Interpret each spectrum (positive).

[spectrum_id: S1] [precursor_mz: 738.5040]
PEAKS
120.966 137
164.008 198 <C2H8NNaO4P+>
597.486 103
695.461 137 <C37H69NaO8P+ (loss of C2H5N)>
738.504 999 <C39H74NNaO8P+ (precursor)>
$$$$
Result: Likely the lipid PE 34:2 (C39H74NO8P, [M+Na]+). (p = 0.88).

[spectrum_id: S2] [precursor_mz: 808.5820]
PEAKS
86.096 317 <C5H12N+>
146.982 261 <C2H5NaO4P+>
625.516 340
749.508 586 <C41H75NaO8P+ (loss of C3H9N)>
808.582 999 <C44H84NNaO8P+ (precursor)>
$$$$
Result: Likely the lipid PC 36:2 (C44H84NO8P, [M+Na]+). (p = 0.82).

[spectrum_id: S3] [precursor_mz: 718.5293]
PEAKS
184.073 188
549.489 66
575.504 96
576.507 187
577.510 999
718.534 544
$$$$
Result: Ion formula probably C39H75NO8P+. The selected precursor is its M+2 isotope peak. (p = 0.76).
